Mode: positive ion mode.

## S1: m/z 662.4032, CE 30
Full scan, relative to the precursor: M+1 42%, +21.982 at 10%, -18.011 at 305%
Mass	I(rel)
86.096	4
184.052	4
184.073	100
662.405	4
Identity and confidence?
Ion C33H61NO10P+, likely [M+H]+ of C33H60NO10P; structure open. Class: Glycerophospholipids. (p = 0.90). Elutes at 179 s.
Peak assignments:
- 662.405 = C33H61NO10P+ (precursor)
- 184.073 = C5H15NO4P+

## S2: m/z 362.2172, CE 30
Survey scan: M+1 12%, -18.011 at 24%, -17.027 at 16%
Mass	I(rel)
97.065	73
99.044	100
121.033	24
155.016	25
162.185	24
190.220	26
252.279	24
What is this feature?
Best ion formula, uncertain: C17H32NO7+. (p = 0.52). Elutes at 179 s.
Peak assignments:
- 99.044 = C5H7O2+
- 97.065 = C6H9O+
Candidates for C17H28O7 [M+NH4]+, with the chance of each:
- [6-oxo-6-(2-prop-2-enoyloxyethoxy)hexyl] 6-hydroxyhexanoate, C=CC(=O)OCCOC(=O)CCCCCOC(=O)CCCCCO, p=43%
- other, p=57%

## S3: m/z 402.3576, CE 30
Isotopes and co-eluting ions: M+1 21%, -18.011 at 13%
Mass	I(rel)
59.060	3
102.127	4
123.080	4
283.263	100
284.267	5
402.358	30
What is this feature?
Best ion formula, uncertain: C23H48NO4+. This scan alone may not settle the call. (p = 0.88). Elutes at 179 s.
Peak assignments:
- 402.358 = C23H48NO4+ (precursor)
- 283.263 = C18H35O2+

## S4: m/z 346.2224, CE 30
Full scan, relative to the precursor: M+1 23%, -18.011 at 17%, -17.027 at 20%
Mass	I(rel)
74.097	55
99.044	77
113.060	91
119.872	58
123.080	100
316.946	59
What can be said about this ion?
Best ion formula, uncertain: C17H32NO6+. (p = 0.73). Elutes at 179 s.
Peak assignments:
- 123.080 = C8H11O+
- 113.060 = C6H9O2+
- 99.044 = C5H7O2+
- 74.097 = C4H12N+

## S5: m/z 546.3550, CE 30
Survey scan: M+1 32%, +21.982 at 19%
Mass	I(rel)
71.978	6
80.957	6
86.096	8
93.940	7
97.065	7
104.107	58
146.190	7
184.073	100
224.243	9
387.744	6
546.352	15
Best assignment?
Best ion formula, uncertain: C26H54NNaO7P+. Class: Glycerophospholipids. (p = 0.67). Elutes at 179 s.
Peak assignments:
- 546.352 = C26H54NNaO7P+ (precursor)
- 104.107 = C5H14NO+
- 97.065 = C6H9O+
- 86.096 = C5H12N+

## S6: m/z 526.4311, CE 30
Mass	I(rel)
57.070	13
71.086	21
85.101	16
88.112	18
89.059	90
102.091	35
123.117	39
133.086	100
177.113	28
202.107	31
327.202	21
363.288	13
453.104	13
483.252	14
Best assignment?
Best ion formula, uncertain: C27H60NO8+. (p = 0.74) The spectrum may be mixed. Elutes at 179 s.
Peak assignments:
- 202.107 = C9H16NO4+
- 123.117 = C9H15+
- 85.101 = C6H13+
- 71.086 = C5H11+
- 57.070 = C4H9+

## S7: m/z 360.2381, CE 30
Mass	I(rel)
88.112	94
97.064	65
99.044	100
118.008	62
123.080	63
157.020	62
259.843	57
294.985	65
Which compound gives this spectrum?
The ion is C18H34NO6+. This scan alone may not settle the call. (p = 0.91) The spectrum may be mixed. Elutes at 180 s.
Peak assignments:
- 123.080 = C8H11O+
- 99.044 = C5H7O2+
- 97.064 = C6H9O+
- 88.112 = C5H14N+

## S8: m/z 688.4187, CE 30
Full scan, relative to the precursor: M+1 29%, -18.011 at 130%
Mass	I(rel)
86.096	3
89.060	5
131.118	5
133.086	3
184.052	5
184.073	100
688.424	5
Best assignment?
Ion C35H63NO10P+, likely [M+H]+ of C35H62NO10P; structure open. (p = 0.85). Elutes at 180 s.
Peak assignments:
- 688.424 = C35H63NO10P+ (precursor)
- 184.073 = C5H15NO4P+

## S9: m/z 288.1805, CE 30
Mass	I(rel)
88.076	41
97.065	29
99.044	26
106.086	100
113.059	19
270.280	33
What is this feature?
Best ion formula, uncertain: C14H26NO5+. This scan alone may not settle the call. (p = 0.83) The spectrum may be mixed. Elutes at 180 s.
Peak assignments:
- 113.059 = C6H9O2+
- 106.086 = C4H12NO2+
- 99.044 = C5H7O2+
- 97.065 = C6H9O+
- 88.076 = C4H10NO+

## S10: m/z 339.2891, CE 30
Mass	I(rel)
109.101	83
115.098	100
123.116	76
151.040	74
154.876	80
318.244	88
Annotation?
The ion is C21H39O3+. This scan alone may not settle the call. Some main peaks are unassigned, so the spectrum may be mixed. The spectrum may be mixed. Elutes at 180 s.

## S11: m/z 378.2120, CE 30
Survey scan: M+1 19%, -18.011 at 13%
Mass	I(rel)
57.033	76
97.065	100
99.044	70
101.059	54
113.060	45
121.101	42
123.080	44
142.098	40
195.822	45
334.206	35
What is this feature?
Ion C17H32NO8+, likely [M+NH4]+ of C17H28O8; structure open. (p = 0.89). Elutes at 180 s.
Peak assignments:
- 123.080 = C8H11O+
- 121.101 = C9H13+
- 113.060 = C6H9O2+
- 101.059 = C5H9O2+
- 99.044 = C5H7O2+
- 97.065 = C6H9O+
- 57.033 = C3H5O+
Candidates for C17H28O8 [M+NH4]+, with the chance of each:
- C(OCC(COCC1CO1)(COCC1CO1)COCC1CO1)C1CO1, p=29%
- CCC(=O)OCC(COC(=O)CC)(COC(=O)CC)COC(=O)CC, p=5%
- other, p=66%

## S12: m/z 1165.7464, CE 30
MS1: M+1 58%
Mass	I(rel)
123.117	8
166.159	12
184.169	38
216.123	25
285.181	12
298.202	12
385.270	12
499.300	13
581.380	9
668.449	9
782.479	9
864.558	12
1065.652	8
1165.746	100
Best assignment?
Fragments with one fitting formula: 166.159 C11H20N+, 123.117 C9H15+. Elutes at 181 s.

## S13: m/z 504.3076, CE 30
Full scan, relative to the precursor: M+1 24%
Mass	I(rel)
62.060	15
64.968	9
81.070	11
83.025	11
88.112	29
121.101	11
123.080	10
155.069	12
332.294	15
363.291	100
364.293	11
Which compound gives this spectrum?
Best ion formula, uncertain: C25H47NO7P+. Class: Glycerophospholipids. (p = 0.75). Elutes at 181 s.
Peak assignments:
- 332.294 = C22H38NO+
- 155.069 = C8H11O3+
- 123.080 = C8H11O+
- 121.101 = C9H13+
- 88.112 = C5H14N+
- 81.070 = C6H9+
- 62.060 = C2H8NO+

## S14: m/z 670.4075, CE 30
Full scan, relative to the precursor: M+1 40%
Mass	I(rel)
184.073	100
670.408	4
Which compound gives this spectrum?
Best ion formula, uncertain: C35H61NO9P+. This scan alone may not settle the call. (p = 0.82). Elutes at 181 s.
Peak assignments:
- 670.408 = C35H61NO9P+ (precursor)
- 184.073 = C5H15NO4P+

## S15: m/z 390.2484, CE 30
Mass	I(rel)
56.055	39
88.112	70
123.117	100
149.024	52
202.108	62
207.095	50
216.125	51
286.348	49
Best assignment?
Best ion formula, uncertain: C19H36NO7+. This scan alone may not settle the call. The spectrum may be mixed. Elutes at 181 s.

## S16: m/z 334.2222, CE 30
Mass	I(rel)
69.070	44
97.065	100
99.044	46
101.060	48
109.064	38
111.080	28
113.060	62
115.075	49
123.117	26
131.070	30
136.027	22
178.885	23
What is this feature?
Ion C16H32NO6+, likely [M+NH4]+ of C16H28O6; structure open. (p = 0.74) The spectrum may be mixed. Elutes at 181 s.
Peak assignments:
- 131.070 = C6H11O3+
- 123.117 = C9H15+
- 115.075 = C6H11O2+
- 113.060 = C6H9O2+
- 111.080 = C7H11O+
- 109.064 = C7H9O+
- 101.060 = C5H9O2+
- 99.044 = C5H7O2+
- 97.065 = C6H9O+
- 69.070 = C5H9+

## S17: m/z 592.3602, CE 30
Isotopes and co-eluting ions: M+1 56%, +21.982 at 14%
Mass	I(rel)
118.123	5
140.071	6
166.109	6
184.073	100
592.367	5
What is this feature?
Probably PS 23:0, C29H56NO10P, as [M+H-H2O]+. (p = 0.72). Elutes at 181 s.
Peak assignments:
- 592.367 = C29H55NO9P+ (precursor)
- 184.073 = C5H15NO4P+
- 118.123 = C6H16NO+

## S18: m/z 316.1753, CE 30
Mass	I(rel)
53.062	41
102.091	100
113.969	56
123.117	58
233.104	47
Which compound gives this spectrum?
Best ion formula, uncertain: C15H26NO6+. This scan alone may not settle the call. (p = 0.87) The spectrum may be mixed. Elutes at 181 s.
Peak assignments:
- 233.104 = C13H15NO3+•
- 123.117 = C9H15+
- 102.091 = C5H12NO+

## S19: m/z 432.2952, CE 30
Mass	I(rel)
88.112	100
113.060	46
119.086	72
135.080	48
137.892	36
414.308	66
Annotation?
Best ion formula, uncertain: C22H42NO7+. This scan alone may not settle the call. (p = 0.71) The spectrum may be mixed. Elutes at 181 s.
Peak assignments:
- 135.080 = C9H11O+
- 119.086 = C9H11+
- 113.060 = C6H9O2+
- 88.112 = C5H14N+

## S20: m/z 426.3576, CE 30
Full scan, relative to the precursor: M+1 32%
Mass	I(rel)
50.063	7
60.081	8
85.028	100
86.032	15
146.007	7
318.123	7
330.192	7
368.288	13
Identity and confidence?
The ion is C25H48NO4+. Class: Fatty Acyls. This scan alone may not settle the call. (p = 0.98). Elutes at 181 s.
Peak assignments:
- 85.028 = C4H5O2+
- 60.081 = C3H10N+

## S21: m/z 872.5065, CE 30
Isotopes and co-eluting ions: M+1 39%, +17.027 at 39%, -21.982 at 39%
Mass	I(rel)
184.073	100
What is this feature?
Best ion formula, uncertain: C46H76NNaO11P+. Another ion of the same compound would help confirm this. (p = 0.52). Elutes at 181 s.

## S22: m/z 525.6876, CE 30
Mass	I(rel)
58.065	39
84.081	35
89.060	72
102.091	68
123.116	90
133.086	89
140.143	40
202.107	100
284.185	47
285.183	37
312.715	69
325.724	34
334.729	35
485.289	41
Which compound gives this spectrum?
Fragments with one fitting formula: 140.143 C9H18N+, 133.086 C6H13O3+, 123.116 C9H15+, 102.091 C5H12NO+, 89.060 C4H9O2+, 84.081 C5H10N+, 58.065 C3H8N+. Commonly read as 133.086 (polyethylene glycol unit), 89.060 (polyethylene glycol unit), 84.081 (lysine or pipecolate immonium), though other structures fit. The spectrum may be mixed. Elutes at 182 s.

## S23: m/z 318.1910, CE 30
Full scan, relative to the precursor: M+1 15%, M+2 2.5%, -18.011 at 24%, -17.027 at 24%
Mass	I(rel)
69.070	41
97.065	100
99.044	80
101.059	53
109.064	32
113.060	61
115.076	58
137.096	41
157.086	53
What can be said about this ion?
Ion C15H28NO6+, likely [M+NH4]+ of C15H24O6; structure open. (p = 0.87). Elutes at 182 s.
Peak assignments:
- 157.086 = C8H13O3+
- 137.096 = C9H13O+
- 115.076 = C6H11O2+
- 113.060 = C6H9O2+
- 109.064 = C7H9O+
- 101.059 = C5H9O2+
- 99.044 = C5H7O2+
- 97.065 = C6H9O+
- 69.070 = C5H9+

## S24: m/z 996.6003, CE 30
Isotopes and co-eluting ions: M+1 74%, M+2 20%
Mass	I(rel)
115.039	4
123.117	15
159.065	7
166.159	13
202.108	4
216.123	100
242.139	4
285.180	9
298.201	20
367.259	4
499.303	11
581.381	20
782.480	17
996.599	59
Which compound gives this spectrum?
Fragments with one fitting formula: 166.159 C11H20N+, 159.065 C7H11O4+, 123.117 C9H15+. Elutes at 182 s.

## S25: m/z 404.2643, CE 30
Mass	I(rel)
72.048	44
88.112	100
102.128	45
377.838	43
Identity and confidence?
Best ion formula, uncertain: C20H38NO7+. This scan alone may not settle the call. (p = 0.88) The spectrum may be mixed. Elutes at 182 s.
Peak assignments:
- 102.128 = C6H16N+
- 88.112 = C5H14N+

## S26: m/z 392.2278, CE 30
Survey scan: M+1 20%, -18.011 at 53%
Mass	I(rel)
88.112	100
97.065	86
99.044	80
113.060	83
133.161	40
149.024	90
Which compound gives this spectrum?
Best ion formula, uncertain: C18H34NO8+. (p = 0.80). Elutes at 182 s.
Peak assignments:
- 149.024 = C8H5O3+
- 113.060 = C6H9O2+
- 99.044 = C5H7O2+
- 97.065 = C6H9O+
- 88.112 = C5H14N+

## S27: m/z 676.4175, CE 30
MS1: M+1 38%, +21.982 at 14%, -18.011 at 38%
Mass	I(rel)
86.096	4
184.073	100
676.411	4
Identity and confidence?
Probably PC 26:3;O2, C34H62NO10P, as [M+H]+. (p = 0.87). Elutes at 182 s.
Peak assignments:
- 676.411 = C34H63NO10P+ (precursor)
- 184.073 = C5H15NO4P+
- 86.096 = C5H12N+

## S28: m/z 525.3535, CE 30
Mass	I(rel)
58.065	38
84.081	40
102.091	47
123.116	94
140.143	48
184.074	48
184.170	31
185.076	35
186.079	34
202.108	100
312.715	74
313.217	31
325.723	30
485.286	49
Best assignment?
Fragments with one fitting formula: 140.143 C9H18N+, 123.116 C9H15+, 102.091 C5H12NO+, 84.081 C5H10N+, 58.065 C3H8N+. Commonly read as 84.081 (lysine or pipecolate immonium), though other structures fit. The spectrum may be mixed. Elutes at 183 s.

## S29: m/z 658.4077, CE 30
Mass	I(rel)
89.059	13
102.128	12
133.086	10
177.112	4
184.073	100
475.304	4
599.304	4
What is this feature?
A weak lead: PS O-28:4, C34H60NO9P, [M+H]+. (p = 0.56) The spectrum may be mixed. Elutes at 183 s.
Peak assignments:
- 475.304 = C28H43O6+
- 184.073 = C5H15NO4P+
- 102.128 = C6H16N+

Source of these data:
Source: Caenorhabditis elegans
MS platform: Thermo Orbitrap ID-X Tribrid
Genotype: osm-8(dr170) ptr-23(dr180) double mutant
Method: positive mode lipidomics, C18
Material: whole worms (day 1 adults)
Medium: NGM plates with OP50, 51 mM NaCl
Time: day 1 adult
Sample: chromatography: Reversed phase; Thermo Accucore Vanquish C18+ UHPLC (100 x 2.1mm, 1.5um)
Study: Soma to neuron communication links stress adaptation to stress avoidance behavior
